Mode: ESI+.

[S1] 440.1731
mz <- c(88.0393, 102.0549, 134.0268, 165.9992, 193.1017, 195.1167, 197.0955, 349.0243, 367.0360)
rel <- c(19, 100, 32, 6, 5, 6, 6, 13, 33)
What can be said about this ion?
Small ions: 102.0549 C4H8NO2+, 88.0393 C3H6NO2+. It comes off at 166 s.

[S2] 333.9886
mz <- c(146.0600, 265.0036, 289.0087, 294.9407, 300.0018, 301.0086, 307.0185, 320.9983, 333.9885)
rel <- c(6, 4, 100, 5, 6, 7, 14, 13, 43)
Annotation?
Formula candidates: C15H13BrNOS+, score 0.12. It comes off at 164 s.

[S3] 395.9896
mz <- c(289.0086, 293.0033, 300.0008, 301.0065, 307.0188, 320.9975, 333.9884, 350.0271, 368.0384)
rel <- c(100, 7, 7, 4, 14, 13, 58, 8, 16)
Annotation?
No confident match or formula. It comes off at 162 s.

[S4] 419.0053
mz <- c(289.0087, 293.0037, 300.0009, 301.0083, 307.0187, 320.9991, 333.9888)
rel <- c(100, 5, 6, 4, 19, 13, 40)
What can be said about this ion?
Reads as iron adduct ion (FeC17H15O9+). It comes off at 150 s.

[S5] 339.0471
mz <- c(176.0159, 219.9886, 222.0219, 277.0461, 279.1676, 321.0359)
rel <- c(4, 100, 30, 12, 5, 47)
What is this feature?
Best ion formula, uncertain: C14H15N2O4S2+. It comes off at 151 s.
Peaks: 176.0159 C9H6NOS+ loss of C5H9NO3S; 219.9886 C10H6NOS2+ loss of C4H9NO3; 222.0219 C10H8NO3S+ loss of C4H7NOS; 277.0461 C13H13N2OS2+ loss of CH2O3; 321.0359 C14H13N2O3S2+ loss of H2O

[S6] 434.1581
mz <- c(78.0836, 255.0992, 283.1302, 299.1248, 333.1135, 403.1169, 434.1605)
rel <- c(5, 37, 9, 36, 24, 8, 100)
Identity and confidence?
Formula candidates: C23H25NNaO6+, score 0.13. Neutral losses: CH5N to 403.1169. It comes off at 146 s.

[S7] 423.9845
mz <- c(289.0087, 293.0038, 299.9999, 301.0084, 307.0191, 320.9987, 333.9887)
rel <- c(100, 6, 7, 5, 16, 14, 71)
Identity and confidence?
Formula candidates: C17H15BrNO5S+, score 0.49. It comes off at 161 s.

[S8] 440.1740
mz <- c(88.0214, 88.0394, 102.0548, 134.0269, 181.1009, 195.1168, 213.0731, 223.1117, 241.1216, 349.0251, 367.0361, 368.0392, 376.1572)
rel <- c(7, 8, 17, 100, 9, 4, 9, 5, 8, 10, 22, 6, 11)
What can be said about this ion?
Formula candidates: C21H30NO7S+, score 0.52; C16H35NNaO7S2+, score 0.46. Top candidate: [M+H]+ of C21H29NO7S. Under C21H30NO7S+: fragment formulas: 376.1572 C20H26NO4S+, 241.1216 C16H17O2+, 223.1117 C16H15O+, 213.0731 C14H13S+, 195.1168 C15H15+, 181.1009 C14H13+, 134.0269 C4H8NO2S+, 102.0548 C4H8NO2+, 88.0394 C3H6NO2+, 88.0214 C3H6NS+. Neutral losses: CH2O2 + H2O to 376.1572. It comes off at 155 s.

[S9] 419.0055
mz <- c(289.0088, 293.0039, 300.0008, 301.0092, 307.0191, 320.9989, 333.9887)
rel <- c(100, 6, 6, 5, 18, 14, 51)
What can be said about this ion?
Reads as iron adduct ion (FeC17H15O9+). It comes off at 156 s.

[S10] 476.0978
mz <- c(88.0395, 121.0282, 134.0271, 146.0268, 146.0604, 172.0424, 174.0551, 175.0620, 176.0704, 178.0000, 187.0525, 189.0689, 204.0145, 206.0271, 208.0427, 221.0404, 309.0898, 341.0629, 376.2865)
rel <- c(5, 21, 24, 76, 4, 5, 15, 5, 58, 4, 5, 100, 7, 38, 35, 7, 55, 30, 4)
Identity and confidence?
Likely formula C18H25N3O6S3 ([M+H]+, ion C18H26N3O6S3+). It comes off at 145 s.
Peaks: 88.0395 C3H6NO2+; 121.0282 C7H5O2+; 134.0271 C4H8NO2S+; 146.0268 C5H8NO2S+; 146.0604 C9H8NO+; 172.0424 C7H10NO2S+; 174.0551 C10H8NO2+; 176.0704 C10H10NO2+; 178.0000 C5H8NO2S2+; 187.0525 C7H11N2O2S+; 204.0145 C7H10NO2S2+; 206.0271 C10H8NO2S+; 208.0427 C10H10NO2S+; 221.0404 C7H13N2O2S2+; 309.0898 C14H17N2O4S+ loss of C4H9NO2S2; 341.0629 C14H17N2O4S2+ loss of C4H9NO2S

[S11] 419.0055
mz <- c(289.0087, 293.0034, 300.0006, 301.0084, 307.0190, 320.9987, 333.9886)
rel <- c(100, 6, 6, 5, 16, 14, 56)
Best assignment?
Reads as iron adduct ion (FeC17H15O9+). It comes off at 162 s.

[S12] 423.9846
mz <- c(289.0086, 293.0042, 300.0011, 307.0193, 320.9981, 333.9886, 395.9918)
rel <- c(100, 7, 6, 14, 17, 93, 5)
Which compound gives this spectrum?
Formula candidates: C17H15BrNO5S+, score 0.49. It comes off at 155 s.

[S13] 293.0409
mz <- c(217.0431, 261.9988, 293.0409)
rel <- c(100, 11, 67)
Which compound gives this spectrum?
Best ion formula, uncertain: C13H13N2O2S2+. It comes off at 159 s.
Peaks: 217.0431 C11H9N2OS+ loss of C2H4OS; 261.9988 C12H8NO2S2+ loss of CH5N; 293.0409 precursor

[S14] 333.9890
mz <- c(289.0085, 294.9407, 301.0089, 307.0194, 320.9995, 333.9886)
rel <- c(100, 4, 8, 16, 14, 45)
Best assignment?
Formula candidates: C15H13BrNOS+, score 0.30. It comes off at 158 s.

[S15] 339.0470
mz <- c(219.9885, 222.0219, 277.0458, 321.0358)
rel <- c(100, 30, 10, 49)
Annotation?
Best ion formula, uncertain: C14H15N2O4S2+. It comes off at 160 s.
Peaks: 219.9885 C10H6NOS2+ loss of C4H9NO3; 222.0219 C10H8NO3S+ loss of C4H7NOS; 277.0458 C13H13N2OS2+ loss of CH2O3; 321.0358 C14H13N2O3S2+ loss of H2O

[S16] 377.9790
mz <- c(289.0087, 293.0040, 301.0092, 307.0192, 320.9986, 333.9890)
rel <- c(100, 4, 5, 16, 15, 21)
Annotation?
Formula candidates: C16H13BrNO3S+, score 0.08. Neutral losses: CO2 to 333.9890. It comes off at 158 s.

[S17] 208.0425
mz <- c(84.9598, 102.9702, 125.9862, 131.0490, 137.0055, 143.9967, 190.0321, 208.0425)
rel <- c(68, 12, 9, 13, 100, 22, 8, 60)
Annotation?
Likely inorganic or metal-containing ion. It comes off at 158 s.

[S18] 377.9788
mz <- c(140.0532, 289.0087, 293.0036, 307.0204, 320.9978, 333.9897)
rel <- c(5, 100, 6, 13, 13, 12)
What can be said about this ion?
Formula candidates: C16H13BrNO3S+, score 0.25. Neutral losses: CO2 to 333.9897. It comes off at 153 s.

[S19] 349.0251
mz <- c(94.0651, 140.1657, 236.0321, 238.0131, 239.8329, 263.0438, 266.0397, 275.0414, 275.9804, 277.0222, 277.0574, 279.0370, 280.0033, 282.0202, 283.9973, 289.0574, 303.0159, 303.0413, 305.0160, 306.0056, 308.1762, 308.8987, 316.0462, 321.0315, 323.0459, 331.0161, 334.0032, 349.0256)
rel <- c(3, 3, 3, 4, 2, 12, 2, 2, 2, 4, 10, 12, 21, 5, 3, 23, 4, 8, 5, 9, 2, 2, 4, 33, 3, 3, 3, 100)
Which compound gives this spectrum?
Formula candidates: C12H14ClN2O6S+, score 0.19. Small ions: 94.0651 C6H8N+. It comes off at 149 s.

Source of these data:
Source: Pseudomonas
Mass spectrometer: Q Exactive
Study design: Bioactivity-guided fractionation of a crude Pseudomonas extract. The extract was separated by solid-phase extraction steps and numbered fractions, which were analysed by LC-MS/MS.
This injection: fraction: 5
Data set: Fractions Pseudomonas
Tags: Bioactivity guided fractionation
Accession: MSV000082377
